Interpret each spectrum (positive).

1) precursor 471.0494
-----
* x=130.065 | ab=100.0 | label=C9H8N+
* x=391.094 | ab=18.9 | label=C16H20N2NaO6S+ (SO3 lost)
* x=185.042 | ab=17.1
* x=119.019 | ab=15.0
* x=229.041 | ab=12.0
* x=143.019 | ab=8.0 | label=C2H7O7+
* x=116.986 | ab=7.5
* x=101.009 | ab=7.4
* x=316.984 | ab=7.3
* x=158.996 | ab=7.1 | label=C2H7O6S+
* x=103.054 | ab=5.6 | label=C8H7+
* x=134.996 | ab=5.2
* x=161.030 | ab=5.1
* x=152.047 | ab=4.6 | label=C9H7NNa+
* x=177.007 | ab=4.3
* x=465.485 | ab=3.8
* x=189.126 | ab=3.1
* x=318.241 | ab=3.1
* x=435.949 | ab=3.0
* x=155.060 | ab=3.0
* x=221.049 | ab=2.9
* x=372.359 | ab=2.8
* x=219.029 | ab=2.6
* x=73.910 | ab=2.6
* x=363.785 | ab=2.5
-----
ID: [M+Na]+ of C16H20N2O9S2; probably Indolylmethyl glucosinolate, O=S(=O)(O)ON=C(Cc1c[nH]c2ccccc12)SC1OC(CO)C(O)C(O)C1O or a near isomer. Estimated probability 0.89. Retention 454 s.
Candidates for C16H20N2O9S2 [M+Na]+, with the chance of each: Indolylmethyl glucosinolate, O=S(=O)(O)ON=C(Cc1c[nH]c2ccccc12)SC1OC(CO)C(O)C(O)C1O, p=11%; O=S(=O)(O)ON=C(Cc1cc2ccccc2[nH]1)SC1OC(CO)C(O)C(O)C1O, p=5%; other, p=84%

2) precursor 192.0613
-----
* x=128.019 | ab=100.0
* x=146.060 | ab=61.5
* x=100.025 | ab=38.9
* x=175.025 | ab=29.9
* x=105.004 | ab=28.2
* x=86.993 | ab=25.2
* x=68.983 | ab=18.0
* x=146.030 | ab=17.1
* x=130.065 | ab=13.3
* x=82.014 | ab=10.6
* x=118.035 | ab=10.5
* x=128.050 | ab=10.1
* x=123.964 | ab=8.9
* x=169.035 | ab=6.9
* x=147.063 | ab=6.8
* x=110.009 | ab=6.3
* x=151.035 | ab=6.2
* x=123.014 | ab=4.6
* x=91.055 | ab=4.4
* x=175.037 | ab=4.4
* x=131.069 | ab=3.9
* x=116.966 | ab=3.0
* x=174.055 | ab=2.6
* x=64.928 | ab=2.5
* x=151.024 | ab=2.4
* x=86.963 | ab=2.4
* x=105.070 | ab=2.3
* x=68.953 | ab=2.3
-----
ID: No confident formula. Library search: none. Retention 456 s.

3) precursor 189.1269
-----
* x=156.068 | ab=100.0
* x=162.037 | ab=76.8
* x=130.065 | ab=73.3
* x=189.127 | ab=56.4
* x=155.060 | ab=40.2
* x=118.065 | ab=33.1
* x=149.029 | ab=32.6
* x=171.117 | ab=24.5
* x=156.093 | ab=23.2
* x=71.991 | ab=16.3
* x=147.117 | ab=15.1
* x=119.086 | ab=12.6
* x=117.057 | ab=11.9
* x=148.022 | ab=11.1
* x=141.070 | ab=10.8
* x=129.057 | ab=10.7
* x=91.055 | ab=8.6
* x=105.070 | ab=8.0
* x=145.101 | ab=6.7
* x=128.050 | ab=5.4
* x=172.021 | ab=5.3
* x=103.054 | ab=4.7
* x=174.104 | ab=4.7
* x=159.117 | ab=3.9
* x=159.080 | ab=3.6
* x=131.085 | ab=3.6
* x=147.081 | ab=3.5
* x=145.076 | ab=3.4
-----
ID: Ion formula C13H17O+; adduct and structure open. This scan alone may not settle the call. Some main peaks are unassigned, so the spectrum may be mixed. Retention 456 s.

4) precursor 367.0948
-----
* x=188.016 | ab=100.0 | label=C10H6NOS+
* x=205.043 | ab=81.1 | label=C10H9N2OS+
* x=143.060 | ab=48.6 | label=C9H7N2+
* x=187.032 | ab=40.5 | label=C10H7N2S+
* x=130.065 | ab=25.8 | label=C9H8N+
* x=160.021 | ab=23.7 | label=C9H6NS+
* x=171.055 | ab=22.3 | label=C10H7N2O+
* x=85.029 | ab=20.3 | label=C4H5O2+
* x=117.057 | ab=17.9 | label=C8H7N+•
* x=146.060 | ab=17.6 | label=C9H8NO+
* x=116.050 | ab=17.4 | label=C8H6N+
* x=161.029 | ab=15.9 | label=C9H7NS+•
* x=188.040 | ab=15.8 | label=C10H8N2S+•
* x=173.029 | ab=15.4 | label=C10H7NS+•
* x=69.034 | ab=13.5 | label=C4H5O+
* x=155.060 | ab=13.4 | label=C10H7N2+
* x=129.058 | ab=9.7
* x=97.029 | ab=9.3 | label=C5H5O2+
* x=144.068 | ab=8.0
* x=178.032 | ab=7.0 | label=C9H8NOS+
* x=131.069 | ab=6.9
* x=118.066 | ab=5.6 | label=C8H8N+
* x=144.044 | ab=5.0 | label=C9H6NO+
* x=128.050 | ab=4.7 | label=C9H6N+
* x=81.034 | ab=4.7 | label=C5H5O+
* x=161.047 | ab=4.5
* x=67.978 | ab=4.1
* x=346.684 | ab=4.0
-----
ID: [M+H]+ of C16H18N2O6S; a weak lead is OCC1OC(SC(=NO)c2cnc3ccccc3c2)C(O)C(O)C1O or something close to it. Estimated probability 0.51. Retention 456 s.
Candidates for C16H18N2O6S [M+H]+, with the chance of each: OCC1OC(SC(=NO)c2cnc3ccccc3c2)C(O)C(O)C1O, p=26%; other, p=74%

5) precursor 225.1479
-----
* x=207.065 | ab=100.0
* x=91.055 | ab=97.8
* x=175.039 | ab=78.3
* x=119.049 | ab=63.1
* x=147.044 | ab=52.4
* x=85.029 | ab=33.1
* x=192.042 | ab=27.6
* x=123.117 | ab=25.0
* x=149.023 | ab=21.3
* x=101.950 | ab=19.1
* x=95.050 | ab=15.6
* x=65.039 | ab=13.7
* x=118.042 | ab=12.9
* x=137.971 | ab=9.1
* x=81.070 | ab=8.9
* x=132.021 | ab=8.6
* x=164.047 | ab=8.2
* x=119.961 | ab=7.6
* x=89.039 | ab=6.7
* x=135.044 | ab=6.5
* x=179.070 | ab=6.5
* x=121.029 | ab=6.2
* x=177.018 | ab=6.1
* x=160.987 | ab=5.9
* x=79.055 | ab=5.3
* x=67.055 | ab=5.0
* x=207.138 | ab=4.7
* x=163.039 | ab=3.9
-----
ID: Ion formula C13H21O3+; adduct and structure open. This scan alone may not settle the call. Some main peaks are unassigned, so the spectrum may be mixed. Retention 456 s.

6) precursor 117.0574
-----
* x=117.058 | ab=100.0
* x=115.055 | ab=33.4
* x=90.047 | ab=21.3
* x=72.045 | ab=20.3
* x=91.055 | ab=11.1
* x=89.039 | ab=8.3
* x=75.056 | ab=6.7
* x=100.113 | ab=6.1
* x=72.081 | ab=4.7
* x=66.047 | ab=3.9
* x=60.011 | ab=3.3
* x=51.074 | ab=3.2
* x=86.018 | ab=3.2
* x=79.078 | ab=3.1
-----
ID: Precursor loses HCN to 90.047. Fragments with one fitting formula: 89.039 C7H5+. No confident formula. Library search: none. Retention 458 s.

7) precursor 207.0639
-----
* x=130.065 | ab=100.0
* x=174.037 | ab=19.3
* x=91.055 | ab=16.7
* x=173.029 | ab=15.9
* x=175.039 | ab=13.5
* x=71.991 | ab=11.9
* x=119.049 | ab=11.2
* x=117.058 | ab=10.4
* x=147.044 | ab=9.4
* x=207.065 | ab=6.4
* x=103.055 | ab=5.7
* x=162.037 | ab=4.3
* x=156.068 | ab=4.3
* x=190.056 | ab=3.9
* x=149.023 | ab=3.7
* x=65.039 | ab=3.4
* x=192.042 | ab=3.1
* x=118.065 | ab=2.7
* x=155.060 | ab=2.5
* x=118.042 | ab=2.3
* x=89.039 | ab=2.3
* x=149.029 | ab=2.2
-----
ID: Ion formula probably C11H11O4+. This scan alone may not settle the call. Some main peaks are unassigned, so the spectrum may be mixed. Retention 459 s.

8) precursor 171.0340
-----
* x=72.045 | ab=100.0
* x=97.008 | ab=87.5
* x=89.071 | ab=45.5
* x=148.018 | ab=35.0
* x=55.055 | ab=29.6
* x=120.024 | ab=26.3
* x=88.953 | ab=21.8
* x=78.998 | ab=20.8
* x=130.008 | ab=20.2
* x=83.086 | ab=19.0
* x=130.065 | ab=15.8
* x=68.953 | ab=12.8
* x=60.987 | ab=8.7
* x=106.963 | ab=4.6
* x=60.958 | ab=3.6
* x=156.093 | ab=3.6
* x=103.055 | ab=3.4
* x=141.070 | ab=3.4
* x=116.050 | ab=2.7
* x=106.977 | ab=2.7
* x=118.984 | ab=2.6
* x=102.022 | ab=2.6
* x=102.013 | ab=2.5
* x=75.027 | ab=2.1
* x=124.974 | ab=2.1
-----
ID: Fragments with one fitting formula: 55.055 C4H7+. No confident formula. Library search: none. Retention 459 s.

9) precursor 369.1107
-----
* x=130.065 | ab=100.0 | label=C9H8N+ indolylmethyl (quinolinium)
* x=207.058 | ab=27.4 | label=C10H11N2OS+
* x=174.037 | ab=21.2 | label=C10H8NS+
* x=173.029 | ab=14.5 | label=C10H7NS+•
* x=85.029 | ab=8.6 | label=C4H5O2+
* x=71.991 | ab=8.6 | label=C2H2NS+
* x=207.065 | ab=8.4 | label=C11H11O4+
* x=162.037 | ab=7.9 | label=C9H8NS+
* x=117.058 | ab=7.7
* x=97.029 | ab=7.1 | label=C5H5O2+
* x=91.055 | ab=5.7 | label=C7H7+
* x=119.049 | ab=4.9 | label=C8H7O+
* x=156.068 | ab=4.6
* x=69.034 | ab=4.5 | label=C4H5O+
* x=190.056 | ab=4.5
* x=103.055 | ab=4.4 | label=C8H7+
* x=175.039 | ab=4.1
* x=155.060 | ab=3.3
* x=118.065 | ab=3.2
* x=189.048 | ab=2.8
* x=149.029 | ab=2.6
* x=147.044 | ab=2.4
-----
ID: [M+H]+ of C16H20N2O6S, probably 3-Indolylmethyldesulfoglucosinolate, OCC1OC(SC(Cc2c[nH]c3ccccc23)=NO)C(O)C(O)C1O. Estimated probability 0.73. Retention 461 s.
Candidates for C16H20N2O6S [M+H]+, with the chance of each: 3-Indolylmethyldesulfoglucosinolate, OCC1OC(SC(Cc2c[nH]c3ccccc23)=NO)C(O)C(O)C1O, p=73%; other, p=27%

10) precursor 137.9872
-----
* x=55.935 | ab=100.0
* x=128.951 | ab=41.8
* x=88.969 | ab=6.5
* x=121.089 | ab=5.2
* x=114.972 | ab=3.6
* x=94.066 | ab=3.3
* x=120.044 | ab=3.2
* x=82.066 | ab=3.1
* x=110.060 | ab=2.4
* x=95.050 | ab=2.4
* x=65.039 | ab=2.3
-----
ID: Reads as inorganic or metal-containing ion. Estimated probability 0.80. Retention 462 s.

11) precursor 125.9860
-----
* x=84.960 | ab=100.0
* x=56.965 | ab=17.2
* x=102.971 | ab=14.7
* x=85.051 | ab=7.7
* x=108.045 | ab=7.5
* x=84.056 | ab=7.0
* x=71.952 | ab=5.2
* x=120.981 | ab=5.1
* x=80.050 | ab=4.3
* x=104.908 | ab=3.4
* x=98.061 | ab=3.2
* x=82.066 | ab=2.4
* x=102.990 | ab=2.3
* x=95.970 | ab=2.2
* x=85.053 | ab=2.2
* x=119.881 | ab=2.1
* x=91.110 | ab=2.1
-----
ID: Probably not a sample metabolite as such: calcium adduct ion, CaC3H4NO2+. Estimated probability 0.65. Retention 462 s.

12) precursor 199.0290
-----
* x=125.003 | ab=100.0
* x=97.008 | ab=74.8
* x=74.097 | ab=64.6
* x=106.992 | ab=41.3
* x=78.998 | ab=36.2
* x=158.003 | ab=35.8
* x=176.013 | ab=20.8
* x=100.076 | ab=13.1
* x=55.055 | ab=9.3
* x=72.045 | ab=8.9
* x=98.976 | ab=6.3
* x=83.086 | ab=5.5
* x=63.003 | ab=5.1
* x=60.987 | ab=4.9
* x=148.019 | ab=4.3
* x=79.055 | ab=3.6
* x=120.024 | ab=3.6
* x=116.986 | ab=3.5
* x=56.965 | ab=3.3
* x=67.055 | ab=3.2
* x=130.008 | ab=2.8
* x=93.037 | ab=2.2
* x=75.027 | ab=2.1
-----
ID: Fragments with one fitting formula: 72.045 C3H6NO+, 55.055 C4H7+. No confident formula. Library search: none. Retention 463 s.

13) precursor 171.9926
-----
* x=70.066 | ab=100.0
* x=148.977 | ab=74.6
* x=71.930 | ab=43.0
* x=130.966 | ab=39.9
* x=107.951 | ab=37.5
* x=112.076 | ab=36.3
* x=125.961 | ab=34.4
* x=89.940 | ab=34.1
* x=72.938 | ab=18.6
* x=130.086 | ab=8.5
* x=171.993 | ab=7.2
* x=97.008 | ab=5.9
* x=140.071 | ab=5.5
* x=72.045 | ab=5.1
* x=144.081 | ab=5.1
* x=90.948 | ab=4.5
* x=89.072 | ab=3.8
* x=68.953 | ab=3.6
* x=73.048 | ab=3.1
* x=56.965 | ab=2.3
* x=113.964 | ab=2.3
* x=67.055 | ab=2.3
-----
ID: Reads as inorganic or metal-containing ion. Estimated probability 0.80. Retention 464 s.

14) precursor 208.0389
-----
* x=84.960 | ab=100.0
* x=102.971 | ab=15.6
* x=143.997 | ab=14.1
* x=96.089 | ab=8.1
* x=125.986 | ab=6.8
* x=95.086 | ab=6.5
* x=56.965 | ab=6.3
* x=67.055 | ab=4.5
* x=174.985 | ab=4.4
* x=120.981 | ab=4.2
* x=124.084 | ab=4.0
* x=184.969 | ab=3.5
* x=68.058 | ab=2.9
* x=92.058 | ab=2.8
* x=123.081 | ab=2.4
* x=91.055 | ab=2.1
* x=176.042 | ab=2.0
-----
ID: Probably not a sample metabolite as such: calcium adduct ion, CaC7H10N3O2+. Estimated probability 0.60. Retention 465 s.

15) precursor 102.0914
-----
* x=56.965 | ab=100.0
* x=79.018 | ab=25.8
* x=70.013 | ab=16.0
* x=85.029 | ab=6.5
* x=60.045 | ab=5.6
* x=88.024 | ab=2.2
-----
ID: Ion formula probably C5H12NO+. The call may need more than this one scan. Some main peaks are unassigned, so the spectrum may be mixed. Retention 465 s.

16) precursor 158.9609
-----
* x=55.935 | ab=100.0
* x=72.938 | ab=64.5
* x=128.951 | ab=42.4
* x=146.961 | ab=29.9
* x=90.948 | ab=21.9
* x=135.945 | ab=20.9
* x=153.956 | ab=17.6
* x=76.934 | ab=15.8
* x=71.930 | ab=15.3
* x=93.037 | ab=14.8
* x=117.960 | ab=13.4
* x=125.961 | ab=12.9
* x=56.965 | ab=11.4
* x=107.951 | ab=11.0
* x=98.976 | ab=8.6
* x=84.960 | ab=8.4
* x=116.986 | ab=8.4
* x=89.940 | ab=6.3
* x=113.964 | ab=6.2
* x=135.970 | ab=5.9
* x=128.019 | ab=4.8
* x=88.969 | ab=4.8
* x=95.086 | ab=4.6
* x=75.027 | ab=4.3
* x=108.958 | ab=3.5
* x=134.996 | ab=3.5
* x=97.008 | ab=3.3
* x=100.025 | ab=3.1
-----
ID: Reads as inorganic or metal-containing ion. Estimated probability 0.80. Retention 465 s.

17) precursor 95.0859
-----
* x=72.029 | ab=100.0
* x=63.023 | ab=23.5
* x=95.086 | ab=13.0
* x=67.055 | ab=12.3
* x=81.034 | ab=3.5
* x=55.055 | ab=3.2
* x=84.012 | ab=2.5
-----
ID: Precursor loses C2H4 to 67.055. Fragments with one fitting formula: 67.055 C5H7+. No confident formula. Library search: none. Retention 466 s.

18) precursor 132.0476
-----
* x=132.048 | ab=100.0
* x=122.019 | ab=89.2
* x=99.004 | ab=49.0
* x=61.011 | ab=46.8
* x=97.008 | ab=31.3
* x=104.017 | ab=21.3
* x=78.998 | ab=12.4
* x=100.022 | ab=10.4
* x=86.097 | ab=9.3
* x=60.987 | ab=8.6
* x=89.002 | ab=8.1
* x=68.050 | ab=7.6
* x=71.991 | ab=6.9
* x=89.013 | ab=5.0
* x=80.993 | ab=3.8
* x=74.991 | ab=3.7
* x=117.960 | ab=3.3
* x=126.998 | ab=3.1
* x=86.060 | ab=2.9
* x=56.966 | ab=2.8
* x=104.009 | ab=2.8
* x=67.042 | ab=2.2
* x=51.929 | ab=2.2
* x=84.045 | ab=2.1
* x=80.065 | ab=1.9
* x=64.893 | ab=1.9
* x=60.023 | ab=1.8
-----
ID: Ion formula probably C5H10NOS+. Retention 466 s.

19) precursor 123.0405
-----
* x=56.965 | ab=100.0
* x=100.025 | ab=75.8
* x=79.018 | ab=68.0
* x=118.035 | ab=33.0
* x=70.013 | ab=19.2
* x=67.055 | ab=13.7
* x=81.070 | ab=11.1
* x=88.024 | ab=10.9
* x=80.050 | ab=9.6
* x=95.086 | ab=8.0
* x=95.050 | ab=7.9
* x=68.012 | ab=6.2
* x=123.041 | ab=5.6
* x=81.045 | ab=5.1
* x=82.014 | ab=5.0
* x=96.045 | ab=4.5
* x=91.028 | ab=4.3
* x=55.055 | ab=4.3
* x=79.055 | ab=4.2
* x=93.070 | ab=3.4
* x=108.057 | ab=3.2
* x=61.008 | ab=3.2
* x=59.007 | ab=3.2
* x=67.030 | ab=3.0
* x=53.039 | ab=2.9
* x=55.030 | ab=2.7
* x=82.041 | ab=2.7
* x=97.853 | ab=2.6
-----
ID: Fragments with one fitting formula: 67.055 C5H7+. No confident formula. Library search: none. Retention 469 s.

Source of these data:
Source: Arabidopsis thaliana
Acquired on: Q Exactive
Study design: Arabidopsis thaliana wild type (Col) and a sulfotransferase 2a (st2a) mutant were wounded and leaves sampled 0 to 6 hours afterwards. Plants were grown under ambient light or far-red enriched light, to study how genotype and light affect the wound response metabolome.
Sample metadata: method: C18 reverse phase, positive ESI, Q Exactive; time: 3 h after wounding; treatment: wounding; genotype: wild type (Col); setting: far-red enriched light; extract: methanol-water (1:1); material: leaves
Data set: Athaliana WT mutant 0-6h positive mode
